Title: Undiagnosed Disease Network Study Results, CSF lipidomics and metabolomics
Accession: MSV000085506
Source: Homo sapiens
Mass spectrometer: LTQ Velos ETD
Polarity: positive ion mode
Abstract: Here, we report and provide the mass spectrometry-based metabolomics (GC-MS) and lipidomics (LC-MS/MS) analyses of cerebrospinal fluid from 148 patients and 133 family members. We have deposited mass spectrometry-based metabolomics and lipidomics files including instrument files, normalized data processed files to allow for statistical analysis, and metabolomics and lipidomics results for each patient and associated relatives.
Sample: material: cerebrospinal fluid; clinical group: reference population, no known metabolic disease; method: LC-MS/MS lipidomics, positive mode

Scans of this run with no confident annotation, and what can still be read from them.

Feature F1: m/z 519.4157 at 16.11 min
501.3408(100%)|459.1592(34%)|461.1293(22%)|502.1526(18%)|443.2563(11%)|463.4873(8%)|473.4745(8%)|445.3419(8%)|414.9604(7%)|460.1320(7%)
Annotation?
Best ion formula, uncertain: C31H55N2O4+. A better scan would help confirm this.

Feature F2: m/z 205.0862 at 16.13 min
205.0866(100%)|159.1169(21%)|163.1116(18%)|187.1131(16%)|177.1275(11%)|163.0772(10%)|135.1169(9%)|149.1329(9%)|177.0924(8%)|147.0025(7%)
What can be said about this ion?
Best ion formula, uncertain: C12H13O3+. A better scan would help confirm this.

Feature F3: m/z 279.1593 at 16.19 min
149.0237(100%) (C8H5O3+)|279.1572(9%) (C16H23O4+ precursor)
Best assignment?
Tentatively Dibutyl phthalate, CCCCOC(=O)c1ccccc1C(=O)OCCCC or a related isomer (C16H22O4, [M+H]+). Class: Benzene and substituted derivatives. Estimated probability 0.51.
Possible structures for C16H22O4 [M+H]+ (probability): Dibutyl phthalate, CCCCOC(=O)c1ccccc1C(=O)OCCCC: 51%; Diisobutyl phthalate, CC(C)COC(=O)c1ccccc1C(=O)OCC(C)C: 7%; MEHP, CCCCC(CC)COC(=O)c1ccccc1C(=O)O: 5%; other: 37%

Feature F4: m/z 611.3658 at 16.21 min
499.2409(100%) (C32H36O3P+)|555.3036(25%) (C36H44O3P+ (loss of C4H8))|443.1786(14%) (C28H28O3P+)|500.2430(4%)
What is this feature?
Best ion formula, uncertain: C40H52O3P+. Class: Benzene and substituted derivatives. Estimated probability 0.66.
Possible structures for C40H51O3P [M+H]+ (probability): CC(C)(C)c1ccc(OP(Oc2ccc(-c3ccccc3)cc2)Oc2ccc(C(C)(C)C)cc2C(C)(C)C)c(C(C)(C)C)c1 (in silico): 10%; other: 90%

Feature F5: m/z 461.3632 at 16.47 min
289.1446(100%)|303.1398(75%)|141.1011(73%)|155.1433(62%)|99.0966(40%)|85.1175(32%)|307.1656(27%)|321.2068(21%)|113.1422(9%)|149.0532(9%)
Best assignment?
Ion formula C29H49O4+; adduct and structure open. A better scan would help confirm this. Much of the strong signal is not assigned to this ion.

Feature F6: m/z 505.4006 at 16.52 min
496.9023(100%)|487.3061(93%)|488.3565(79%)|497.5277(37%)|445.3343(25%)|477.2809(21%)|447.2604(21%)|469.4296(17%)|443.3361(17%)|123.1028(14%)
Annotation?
Best ion formula, uncertain: C30H53N2O4+. A better scan would help confirm this.

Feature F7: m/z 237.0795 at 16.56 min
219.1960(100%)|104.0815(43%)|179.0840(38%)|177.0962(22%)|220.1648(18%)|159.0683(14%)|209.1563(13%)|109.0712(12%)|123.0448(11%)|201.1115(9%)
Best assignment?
Unknown.

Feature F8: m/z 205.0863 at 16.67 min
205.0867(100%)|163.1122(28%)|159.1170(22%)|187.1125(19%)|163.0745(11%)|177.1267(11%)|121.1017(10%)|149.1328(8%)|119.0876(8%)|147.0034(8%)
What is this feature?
Best ion formula, uncertain: C12H13O3+. A better scan would help confirm this.

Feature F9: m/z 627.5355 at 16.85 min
341.3057(100%) (C21H41O3+)|627.5365(41%) (C41H71O4+ precursor)|95.0855(31%) (C7H11+)|119.0857(22%) (C9H11+)|203.1799(21%) (C15H23+)|91.0542(18%) (C7H7+)|133.1015(18%) (C10H13+)|105.0699(18%) (C8H9+)|109.1013(18%) (C8H13+)|395.3166(11%) (C24H43O4+)
Which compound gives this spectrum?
Best ion formula, uncertain: C41H71O4+.

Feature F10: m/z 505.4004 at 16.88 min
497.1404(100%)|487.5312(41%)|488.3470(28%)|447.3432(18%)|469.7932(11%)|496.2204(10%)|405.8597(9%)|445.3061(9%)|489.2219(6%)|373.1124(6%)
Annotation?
Best ion formula, uncertain: C30H53N2O4+. A better scan would help confirm this. Much of the strong signal is not assigned to this ion.

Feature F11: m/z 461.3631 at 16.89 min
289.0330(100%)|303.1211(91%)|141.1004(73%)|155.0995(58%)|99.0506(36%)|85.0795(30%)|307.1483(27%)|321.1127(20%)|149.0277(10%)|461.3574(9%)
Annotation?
Best ion formula, uncertain: C29H49O4+. A better scan would help confirm this. Much of the strong signal is not assigned to this ion.

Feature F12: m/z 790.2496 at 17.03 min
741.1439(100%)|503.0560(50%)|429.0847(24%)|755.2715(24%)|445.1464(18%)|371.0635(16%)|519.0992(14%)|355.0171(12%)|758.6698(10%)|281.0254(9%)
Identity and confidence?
Reads as siloxane background ion. A better scan would help confirm this. Estimated probability 0.93.

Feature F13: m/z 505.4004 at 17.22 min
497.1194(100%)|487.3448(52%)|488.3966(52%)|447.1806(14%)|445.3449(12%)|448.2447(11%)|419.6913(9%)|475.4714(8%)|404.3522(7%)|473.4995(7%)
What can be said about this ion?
Best ion formula, uncertain: C30H53N2O4+. A better scan would help confirm this.

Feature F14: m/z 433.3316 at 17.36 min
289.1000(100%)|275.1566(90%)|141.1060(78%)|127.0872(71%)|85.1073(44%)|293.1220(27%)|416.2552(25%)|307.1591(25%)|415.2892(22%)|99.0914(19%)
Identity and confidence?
Best ion formula, uncertain: C27H45O4+. A better scan would help confirm this. Much of the strong signal is not assigned to this ion.

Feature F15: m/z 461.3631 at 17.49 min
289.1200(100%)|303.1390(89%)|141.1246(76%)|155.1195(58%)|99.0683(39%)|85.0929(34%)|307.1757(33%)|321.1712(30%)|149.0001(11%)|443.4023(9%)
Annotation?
Ion formula C29H49O4+; adduct and structure open. A better scan would help confirm this. Much of the strong signal is not assigned to this ion.

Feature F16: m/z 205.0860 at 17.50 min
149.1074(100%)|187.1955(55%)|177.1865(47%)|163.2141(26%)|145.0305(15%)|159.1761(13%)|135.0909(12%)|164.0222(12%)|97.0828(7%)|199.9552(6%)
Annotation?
Best ion formula, uncertain: C12H13O3+. A better scan would help confirm this. Much of the strong signal is not assigned to this ion.

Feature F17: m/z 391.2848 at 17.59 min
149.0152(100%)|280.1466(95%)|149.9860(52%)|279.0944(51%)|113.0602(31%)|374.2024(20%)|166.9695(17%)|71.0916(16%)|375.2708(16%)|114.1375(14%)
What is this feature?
Best ion formula, uncertain: C24H39O4+. A better scan would help confirm this. Much of the strong signal is not assigned to this ion.

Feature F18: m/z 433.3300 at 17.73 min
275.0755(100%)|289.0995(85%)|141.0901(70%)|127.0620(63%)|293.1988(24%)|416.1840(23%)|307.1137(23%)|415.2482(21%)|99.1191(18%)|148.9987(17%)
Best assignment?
Best ion formula, uncertain: C27H45O4+. A better scan would help confirm this. Much of the strong signal is not assigned to this ion.

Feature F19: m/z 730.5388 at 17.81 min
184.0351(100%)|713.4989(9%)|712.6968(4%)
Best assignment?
Best ion formula, uncertain: C40H77NO8P+. A better scan would help confirm this.

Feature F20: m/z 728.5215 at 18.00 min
146.9823(100%) (C2H5NaO4P+)|545.4553(62%) (C33H62NaO4+)|523.4738(55%) (C33H63O4+)|669.4461(24%) (C35H67NaO8P+ (loss of C3H9N))|728.5140(12%) (C38H76NNaO8P+ precursor)|544.4996(5%)|441.2395(4%) (C21H39NaO6P+)|546.4578(4%)|413.2078(3%)|524.4769(3%)
Best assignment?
Likely formula C38H76NO8P ([M+Na]+, ion C38H76NNaO8P+). Class: Glycerophospholipids. Estimated probability 0.90.

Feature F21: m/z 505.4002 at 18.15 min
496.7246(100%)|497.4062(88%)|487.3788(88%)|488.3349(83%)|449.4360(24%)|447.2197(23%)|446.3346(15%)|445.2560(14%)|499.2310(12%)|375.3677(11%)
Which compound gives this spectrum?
Best ion formula, uncertain: C30H53N2O4+. A better scan would help confirm this. Much of the strong signal is not assigned to this ion.

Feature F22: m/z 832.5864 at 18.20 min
184.0365(100%) (C4H11NO5P+)|772.5782(3%)
Best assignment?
Likely formula C48H82NO8P ([M+H]+, ion C48H83NO8P+). A better scan would help confirm this. Estimated probability 0.84.

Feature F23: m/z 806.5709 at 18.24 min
184.0375(100%) (C4H11NO5P+)|770.5323(11%)|550.2069(7%)|552.2742(7%) (C28H43NO8P+)|478.4109(5%)|476.3561(5%)|788.5964(3%)|747.5073(3%)
Best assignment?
Likely formula C46H80NO8P ([M+H]+, ion C46H81NO8P+). Class: Glycerophospholipids. Estimated probability 0.78.

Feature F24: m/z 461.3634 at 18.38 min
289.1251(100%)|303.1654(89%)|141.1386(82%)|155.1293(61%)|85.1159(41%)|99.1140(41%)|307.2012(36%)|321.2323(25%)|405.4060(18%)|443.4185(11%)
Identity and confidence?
Ion formula C29H49O4+; adduct and structure open. A better scan would help confirm this. Much of the strong signal is not assigned to this ion.

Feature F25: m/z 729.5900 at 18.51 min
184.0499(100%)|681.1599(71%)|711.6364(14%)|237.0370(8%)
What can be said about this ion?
Likely formula C41H81N2O6P ([M+H]+, ion C41H82N2O6P+). A better scan would help confirm this. Estimated probability 0.76.

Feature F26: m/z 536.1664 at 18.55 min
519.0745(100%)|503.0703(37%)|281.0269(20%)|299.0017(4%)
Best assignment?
Reads as siloxane background ion. A better scan would help confirm this. Estimated probability 0.93.

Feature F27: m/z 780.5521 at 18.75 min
146.9822(100%) (C2H5NaO4P+)|597.4874(93%)|575.5053(53%) (C37H67O4+)|721.4805(20%) (C39H71NaO8P+ (loss of C3H9N))|465.2388(6%) (C23H39NaO6P+)|780.5536(6%) (C42H80NNaO8P+ precursor)
What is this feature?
Likely formula C42H80NO8P ([M+Na]+, ion C42H80NNaO8P+). Class: Glycerophospholipids. Estimated probability 0.83.

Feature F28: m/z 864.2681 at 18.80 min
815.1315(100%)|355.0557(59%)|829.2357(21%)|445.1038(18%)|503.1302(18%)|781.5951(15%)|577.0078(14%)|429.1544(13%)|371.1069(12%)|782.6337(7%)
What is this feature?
Reads as siloxane background ion. A better scan would help confirm this. Estimated probability 0.93.

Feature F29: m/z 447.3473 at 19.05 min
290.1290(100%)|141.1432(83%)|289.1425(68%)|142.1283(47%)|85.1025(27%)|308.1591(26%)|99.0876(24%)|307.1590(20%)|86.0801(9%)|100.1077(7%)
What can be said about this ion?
Best ion formula, uncertain: C28H47O4+. A better scan would help confirm this. Much of the strong signal is not assigned to this ion.

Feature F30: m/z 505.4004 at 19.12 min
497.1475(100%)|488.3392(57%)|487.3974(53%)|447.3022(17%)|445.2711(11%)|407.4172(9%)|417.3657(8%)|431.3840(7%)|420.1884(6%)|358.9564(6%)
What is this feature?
Best ion formula, uncertain: C30H53N2O4+. A better scan would help confirm this.

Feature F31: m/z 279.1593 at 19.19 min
149.0238(100%) (C8H5O3+)|279.1579(7%) (C16H23O4+ precursor)
What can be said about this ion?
Likely formula C16H22O4 ([M+H]+, ion C16H23O4+). Estimated probability 0.78.
Possible structures for C16H22O4 [M+H]+ (probability): Dibutyl phthalate, CCCCOC(=O)c1ccccc1C(=O)OCCCC: 30%; Octyl hydrogen phthalate, CCCCCCCCOC(=O)c1ccccc1C(=O)O: 7%; Diisobutyl phthalate, CC(C)COC(=O)c1ccccc1C(=O)OCC(C)C: 6%; other: 57%

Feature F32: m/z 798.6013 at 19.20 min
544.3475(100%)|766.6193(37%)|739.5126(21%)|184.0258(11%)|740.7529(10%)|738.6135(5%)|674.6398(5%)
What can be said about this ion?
Ion formula C45H85NO8P+; adduct and structure open. A better scan would help confirm this.

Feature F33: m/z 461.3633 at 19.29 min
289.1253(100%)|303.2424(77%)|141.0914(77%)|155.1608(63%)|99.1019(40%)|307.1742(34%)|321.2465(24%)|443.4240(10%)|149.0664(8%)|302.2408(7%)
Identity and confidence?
Ion formula C29H49O4+; adduct and structure open. A better scan would help confirm this. Much of the strong signal is not assigned to this ion.

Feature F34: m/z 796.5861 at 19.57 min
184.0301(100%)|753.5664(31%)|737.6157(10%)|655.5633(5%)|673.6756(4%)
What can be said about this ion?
Ion formula C45H83NO8P+; adduct and structure open. A better scan would help confirm this.
